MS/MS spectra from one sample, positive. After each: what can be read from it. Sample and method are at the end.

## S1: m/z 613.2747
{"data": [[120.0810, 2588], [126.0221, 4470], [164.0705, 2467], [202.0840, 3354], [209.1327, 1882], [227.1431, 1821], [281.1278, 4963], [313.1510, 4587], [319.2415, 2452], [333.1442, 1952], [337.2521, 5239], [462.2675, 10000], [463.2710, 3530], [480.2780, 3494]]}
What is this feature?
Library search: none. Formula: undetermined. Low-mass fragments fit 120.0810 C8H10N+. Possible markers: 120.0810 (phenylalanine immonium). RT 271 s.

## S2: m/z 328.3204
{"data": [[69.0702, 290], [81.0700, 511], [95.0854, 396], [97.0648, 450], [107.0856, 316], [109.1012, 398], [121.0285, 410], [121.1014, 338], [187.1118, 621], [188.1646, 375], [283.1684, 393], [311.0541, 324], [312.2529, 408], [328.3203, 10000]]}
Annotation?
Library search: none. Formula: undetermined. Low-mass fragments fit 109.1012 C8H13+, 107.0856 C8H11+, 95.0854 C7H11+, 81.0700 C6H9+, 69.0702 C5H9+. RT 272 s.

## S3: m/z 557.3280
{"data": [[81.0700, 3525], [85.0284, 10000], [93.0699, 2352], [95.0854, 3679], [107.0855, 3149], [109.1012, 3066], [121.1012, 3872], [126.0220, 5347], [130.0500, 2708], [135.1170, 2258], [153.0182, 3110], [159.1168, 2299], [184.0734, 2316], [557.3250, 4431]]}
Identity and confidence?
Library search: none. Formula: undetermined. Low-mass fragments fit 159.1168 C12H15+, 135.1170 C10H15+, 130.0500 C5H8NO3+, 109.1012 C8H13+, 107.0855 C8H11+, 95.0854 C7H11+, 93.0699 C7H9+, 85.0284 C4H5O2+, 81.0700 C6H9+. RT 273 s.

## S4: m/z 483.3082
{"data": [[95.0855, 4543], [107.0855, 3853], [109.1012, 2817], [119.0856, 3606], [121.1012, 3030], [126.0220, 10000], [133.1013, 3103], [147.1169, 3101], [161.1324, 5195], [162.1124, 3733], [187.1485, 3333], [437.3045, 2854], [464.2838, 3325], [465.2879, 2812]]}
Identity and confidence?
Tentative composition C30H43O5+. Estimated probability 0.70. RT 273 s.
Assigned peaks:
  m/z 95.0855 C7H11+
  m/z 107.0855 C8H11+
  m/z 109.1012 C8H13+
  m/z 119.0856 C9H11+
  m/z 147.1169 C11H15+
  m/z 161.1324 C12H17+
  m/z 187.1485 C14H19+
  m/z 437.3045 C29H41O3+ loss of CH2O2

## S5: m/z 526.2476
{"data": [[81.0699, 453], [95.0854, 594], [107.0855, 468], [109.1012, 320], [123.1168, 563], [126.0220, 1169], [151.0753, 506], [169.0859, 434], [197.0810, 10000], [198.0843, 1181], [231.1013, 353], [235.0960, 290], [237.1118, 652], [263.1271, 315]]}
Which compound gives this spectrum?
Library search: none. Formula: undetermined. Low-mass fragments fit 123.1168 C9H15+, 95.0854 C7H11+. RT 274 s.

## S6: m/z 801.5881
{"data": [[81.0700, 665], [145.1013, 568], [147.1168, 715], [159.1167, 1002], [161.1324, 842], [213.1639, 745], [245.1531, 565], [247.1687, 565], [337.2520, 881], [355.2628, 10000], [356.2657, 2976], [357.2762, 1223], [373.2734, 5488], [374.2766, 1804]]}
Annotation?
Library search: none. Formula: undetermined. Low-mass fragments fit 161.1324 C12H17+, 159.1167 C12H15+, 147.1168 C11H15+, 145.1013 C11H13+, 81.0700 C6H9+. RT 275 s.

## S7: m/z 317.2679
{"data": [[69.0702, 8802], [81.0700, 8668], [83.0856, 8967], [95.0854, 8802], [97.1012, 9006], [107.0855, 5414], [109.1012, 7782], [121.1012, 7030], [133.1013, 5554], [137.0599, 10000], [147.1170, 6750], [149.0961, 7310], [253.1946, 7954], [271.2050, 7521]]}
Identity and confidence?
Ion C18H37O4+, likely [M+H]+ of C18H36O4; structure open. Estimated probability 0.99. RT 275 s.
Assigned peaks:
  m/z 69.0702 C5H9+
  m/z 81.0700 C6H9+
  m/z 83.0856 C6H11+
  m/z 95.0854 C7H11+
  m/z 97.1012 C7H13+
  m/z 107.0855 C8H11+
  m/z 109.1012 C8H13+
  m/z 147.1170 C11H15+
  m/z 149.0961 C10H13O+

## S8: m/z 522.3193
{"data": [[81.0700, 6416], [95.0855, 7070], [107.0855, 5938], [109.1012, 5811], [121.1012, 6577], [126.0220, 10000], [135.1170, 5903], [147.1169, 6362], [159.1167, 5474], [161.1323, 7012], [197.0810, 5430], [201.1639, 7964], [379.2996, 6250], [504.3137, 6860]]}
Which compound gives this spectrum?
Tentative composition C29H48NO5S+. Estimated probability 0.76. RT 275 s.
Assigned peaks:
  m/z 81.0700 C6H9+
  m/z 95.0855 C7H11+
  m/z 107.0855 C8H11+
  m/z 109.1012 C8H13+
  m/z 126.0220 C2H8NO3S+
  m/z 135.1170 C10H15+
  m/z 147.1169 C11H15+
  m/z 159.1167 C12H15+
  m/z 161.1323 C12H17+
  m/z 197.0810 C10H13O4+
  m/z 201.1639 C15H21+
  m/z 379.2996 C27H39O+
  m/z 504.3137 C29H46NO4S+ loss of H2O

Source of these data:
Sample origin: Mus musculus
Mass spectrometer: Q-Exactive
Preparation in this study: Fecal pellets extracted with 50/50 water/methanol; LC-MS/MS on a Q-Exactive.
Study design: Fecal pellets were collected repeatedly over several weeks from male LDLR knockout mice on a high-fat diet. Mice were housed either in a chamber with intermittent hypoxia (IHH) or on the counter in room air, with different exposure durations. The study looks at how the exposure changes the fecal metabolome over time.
Latitude and longitude as deposited: 32.84 N, 117.26 W
Dose: 4 weeks
Time: collection 5
Medium: high-fat diet
Extract: 50/50 water/methanol
Genotype: LDLR knockout
Material: feces
Treatment: intermittent hypoxia (IHH)
Cage: 9
Setting: In chamber
Data set: Mouse Fecal Metabolites
